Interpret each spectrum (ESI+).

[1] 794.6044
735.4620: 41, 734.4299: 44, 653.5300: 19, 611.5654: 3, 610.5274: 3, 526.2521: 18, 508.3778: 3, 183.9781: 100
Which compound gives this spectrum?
Ion formula probably C46H85NO7P+. This scan alone may not settle the call. RT = 21.5 min

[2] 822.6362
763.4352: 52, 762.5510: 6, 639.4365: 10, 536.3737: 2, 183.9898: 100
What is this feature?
Ion formula probably C48H89NO7P+. This scan alone may not settle the call. Some main peaks are unassigned, so the spectrum may be mixed. RT = 21.6 min

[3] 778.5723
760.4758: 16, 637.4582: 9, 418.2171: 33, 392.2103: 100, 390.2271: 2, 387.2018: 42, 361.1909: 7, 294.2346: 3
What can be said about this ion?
Ion formula probably C45H81NO7P+. RT = 21.8 min.
Peak assignments: m/z 637.4582 C37H66O6P+ loss of C8H15NO | m/z 392.2103 C22H33O4P+• | m/z 361.1909 C21H30O3P+

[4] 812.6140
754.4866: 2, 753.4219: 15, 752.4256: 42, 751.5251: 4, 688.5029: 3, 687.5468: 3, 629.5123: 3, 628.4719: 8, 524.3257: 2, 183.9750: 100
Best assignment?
Ion formula probably C46H87NO8P+. This scan alone may not settle the call. RT = 21.9 min

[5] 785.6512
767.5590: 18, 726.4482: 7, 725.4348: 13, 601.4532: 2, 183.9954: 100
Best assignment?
Composition C45H90N2O6P+; not identified further. This scan alone may not settle the call. RT = 21.9 min

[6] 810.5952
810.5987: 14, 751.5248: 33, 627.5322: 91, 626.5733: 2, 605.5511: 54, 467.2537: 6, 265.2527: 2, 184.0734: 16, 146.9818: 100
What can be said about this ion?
Composition C44H86NNaO8P+; not identified further. This scan alone may not settle the call. Estimated probability 0.93. RT = 22.0 min.
Peak assignments: m/z 810.5987 C44H86NNaO8P+ (precursor) | m/z 751.5248 C41H77NaO8P+ loss of C3H9N | m/z 605.5511 C39H73O4+ | m/z 467.2537 C23H41NaO6P+ | m/z 146.9818 C2H5NaO4P+

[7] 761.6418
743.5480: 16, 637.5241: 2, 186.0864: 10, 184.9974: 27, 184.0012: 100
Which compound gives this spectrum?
A weak lead: SM 38:1;O2, C43H87N2O6P, [M+H]+. The selected precursor is its M+2 isotope peak. Estimated probability 0.60. RT = 22.2 min

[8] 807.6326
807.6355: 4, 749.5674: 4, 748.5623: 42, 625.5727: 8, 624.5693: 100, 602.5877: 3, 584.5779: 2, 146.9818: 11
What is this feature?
A weak lead: SM 40:2;O2, C45H89N2O6P, [M+Na]+. Estimated probability 0.51. RT = 22.2 min.
Peak assignments: m/z 807.6355 C45H89N2NaO6P+ (precursor) | m/z 748.5623 C42H80NNaO6P+ loss of C3H9N | m/z 146.9818 C2H5NaO4P+

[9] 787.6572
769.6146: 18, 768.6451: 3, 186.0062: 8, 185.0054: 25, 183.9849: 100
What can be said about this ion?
Ion formula probably C45H90N2O6P+. The selected precursor is its M+2 isotope peak. RT = 22.3 min

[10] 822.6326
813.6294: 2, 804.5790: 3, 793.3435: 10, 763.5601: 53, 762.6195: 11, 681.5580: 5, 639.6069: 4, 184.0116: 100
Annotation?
Ion formula probably C48H89NO7P+. This scan alone may not settle the call. RT = 22.3 min

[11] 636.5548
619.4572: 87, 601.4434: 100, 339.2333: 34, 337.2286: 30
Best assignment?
Ion formula probably C39H74NO5+. This scan alone may not settle the call. Some main peaks are unassigned, so the spectrum may be mixed. RT = 22.3 min

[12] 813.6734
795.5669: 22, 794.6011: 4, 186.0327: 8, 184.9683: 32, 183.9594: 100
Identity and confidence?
Ion formula probably C47H92N2O6P+. The selected precursor is its M+2 isotope peak. RT = 22.4 min

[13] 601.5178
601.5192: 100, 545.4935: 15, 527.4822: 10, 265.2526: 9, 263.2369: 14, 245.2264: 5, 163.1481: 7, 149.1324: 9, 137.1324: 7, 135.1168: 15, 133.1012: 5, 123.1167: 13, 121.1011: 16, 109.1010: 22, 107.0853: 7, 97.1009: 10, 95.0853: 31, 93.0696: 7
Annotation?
Ion formula probably C39H69O4+. Estimated probability 0.85. RT = 22.4 min.
Peak assignments: m/z 601.5192 C39H69O4+ (precursor) | m/z 545.4935 C36H65O3+ loss of C3H4O | m/z 527.4822 C36H63O2+ loss of C3H6O2 | m/z 265.2526 C18H33O+ | m/z 263.2369 C18H31O+ | m/z 245.2264 C18H29+ | m/z 163.1481 C12H19+ | m/z 149.1324 C11H17+ | m/z 137.1324 C10H17+ | m/z 135.1168 C10H15+ | m/z 133.1012 C10H13+ | m/z 123.1167 C9H15+ | m/z 121.1011 C9H13+ | m/z 109.1010 C8H13+ | m/z 107.0853 C8H11+ | m/z 97.1009 C7H13+ | m/z 95.0853 C7H11+ | m/z 93.0696 C7H9+

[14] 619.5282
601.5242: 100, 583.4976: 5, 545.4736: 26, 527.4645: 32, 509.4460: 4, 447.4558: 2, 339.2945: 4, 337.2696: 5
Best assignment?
Ion formula probably C39H71O5+. RT = 22.4 min

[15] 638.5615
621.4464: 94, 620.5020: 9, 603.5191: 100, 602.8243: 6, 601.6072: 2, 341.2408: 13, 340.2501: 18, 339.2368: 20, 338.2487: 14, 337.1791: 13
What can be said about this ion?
Ion formula probably C39H74NO5+. The selected precursor is its M+2 isotope peak. RT = 22.5 min

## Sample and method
Mass spectrometer: LTQ Velos ETD
Study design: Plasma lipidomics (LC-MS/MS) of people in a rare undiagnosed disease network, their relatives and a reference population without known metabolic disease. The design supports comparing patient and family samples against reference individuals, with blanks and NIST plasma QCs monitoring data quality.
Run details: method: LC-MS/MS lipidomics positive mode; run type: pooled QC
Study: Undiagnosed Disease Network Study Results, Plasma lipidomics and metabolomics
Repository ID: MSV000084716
